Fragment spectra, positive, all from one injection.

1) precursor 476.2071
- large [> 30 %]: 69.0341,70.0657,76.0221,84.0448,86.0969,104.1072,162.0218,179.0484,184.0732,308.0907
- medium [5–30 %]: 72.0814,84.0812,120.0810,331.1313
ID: Small ions: 120.0810 C8H10N+, 104.1072 C5H14NO+, 86.0969 C5H12N+, 84.0812 C5H10N+, 84.0448 C4H6NO+, 72.0814 C4H10N+, 70.0657 C4H8N+, 69.0341 C4H5O+. Often a marker: 120.0810 (phenylalanine immonium), 104.1072 (choline), 84.0812 (lysine or pipecolate immonium); isomers are possible. No confident formula. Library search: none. Elutes at 145 s.

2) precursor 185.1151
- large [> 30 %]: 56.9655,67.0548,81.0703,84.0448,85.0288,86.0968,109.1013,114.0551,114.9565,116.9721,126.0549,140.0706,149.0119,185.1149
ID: Small ions: 114.0551 C5H8NO2+. No confident formula. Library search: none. Elutes at 147 s.

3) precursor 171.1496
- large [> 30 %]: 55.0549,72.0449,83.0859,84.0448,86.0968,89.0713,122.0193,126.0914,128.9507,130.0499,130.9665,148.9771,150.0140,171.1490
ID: Tentative composition C9H19N2O+. (p = 0.57). Elutes at 147 s.
Peak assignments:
- 55.0549 = C4H7+
- 72.0449 = C3H6NO+
- 83.0859 = C6H11+
- 84.0448 = C4H6NO+
- 86.0968 = C5H12N+
- 89.0713 = C3H9N2O+
- 126.0914 = C7H12NO+
- 171.1490 = C9H19N2O+ precursor

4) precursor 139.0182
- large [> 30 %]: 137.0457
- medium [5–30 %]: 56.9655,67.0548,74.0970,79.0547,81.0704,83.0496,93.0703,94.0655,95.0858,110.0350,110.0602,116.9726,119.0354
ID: No confident formula. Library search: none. Elutes at 146 s.

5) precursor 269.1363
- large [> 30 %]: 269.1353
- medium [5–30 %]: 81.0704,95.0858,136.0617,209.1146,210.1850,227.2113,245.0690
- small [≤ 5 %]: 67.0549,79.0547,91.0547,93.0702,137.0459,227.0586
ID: Small ions: 95.0858 C7H11+, 93.0702 C7H9+, 91.0547 C7H7+, 81.0704 C6H9+, 79.0547 C6H7+, 67.0549 C5H7+. No confident formula. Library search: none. Elutes at 146 s.

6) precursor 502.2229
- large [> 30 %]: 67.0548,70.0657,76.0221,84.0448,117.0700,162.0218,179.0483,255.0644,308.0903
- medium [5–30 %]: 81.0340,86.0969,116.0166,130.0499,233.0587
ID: Tentative composition C22H36N3O8S+. (p = 0.64). Elutes at 145 s.
Peak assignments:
- 67.0548 = C5H7+
- 70.0657 = C4H8N+
- 76.0221 = C2H6NS+
- 81.0340 = C5H5O+
- 84.0448 = C4H6NO+
- 86.0969 = C5H12N+
- 116.0166 = C4H6NOS+
- 117.0700 = C9H9+
- 130.0499 = C5H8NO3+
- 162.0218 = C5H8NO3S+
- 179.0483 = C5H11N2O3S+

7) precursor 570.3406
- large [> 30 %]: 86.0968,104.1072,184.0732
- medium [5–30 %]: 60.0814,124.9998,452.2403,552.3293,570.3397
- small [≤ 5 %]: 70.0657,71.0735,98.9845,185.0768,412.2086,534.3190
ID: Tentatively the lipid LPC 18:1;O3 (C26H52NO10P, [M+H]+). This scan alone may not settle the call. (p = 0.87). Elutes at 147 s.
Peak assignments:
- 60.0814 = C3H10N+
- 86.0968 = C5H12N+
- 104.1072 = C5H14NO+
- 124.9998 = C2H6O4P+
- 184.0732 = C5H15NO4P+
- 452.2403 = C20H39NO8P+
- 552.3293 = C26H51NO9P+
- 570.3397 = C26H53NO10P+ precursor

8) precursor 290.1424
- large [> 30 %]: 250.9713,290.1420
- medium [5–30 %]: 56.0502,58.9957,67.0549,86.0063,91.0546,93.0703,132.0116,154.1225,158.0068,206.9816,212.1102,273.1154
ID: Likely formula C13H23NO4S ([M+H]+, ion C13H24NO4S+). (p = 0.95). Elutes at 146 s.
Peak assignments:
- 56.0502 = C3H6N+
- 58.9957 = C2H3S+
- 67.0549 = C5H7+
- 86.0063 = C3H4NS+
- 91.0546 = C7H7+
- 93.0703 = C7H9+
- 132.0116 = C4H6NO2S+
- 154.1225 = C9H16NO+
- 212.1102 = C11H18NOS+
- 273.1154 = C13H21O4S+
- 290.1420 = C13H24NO4S+ precursor
Structure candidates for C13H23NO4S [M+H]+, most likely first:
- COC(=O)CCCCCCCC1NC(C(=O)O)CS1 (in silico): 19%
- none of these: 81%

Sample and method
Sample origin: Mus musculus
Instrument: Q Exactive Plus
Time: 17 days after infection
Treatment: infected, vehicle (water)
Material: oesophagus
Strain: C3H/HeJ
Method: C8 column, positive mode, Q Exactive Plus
Health: acute Chagas disease
Title: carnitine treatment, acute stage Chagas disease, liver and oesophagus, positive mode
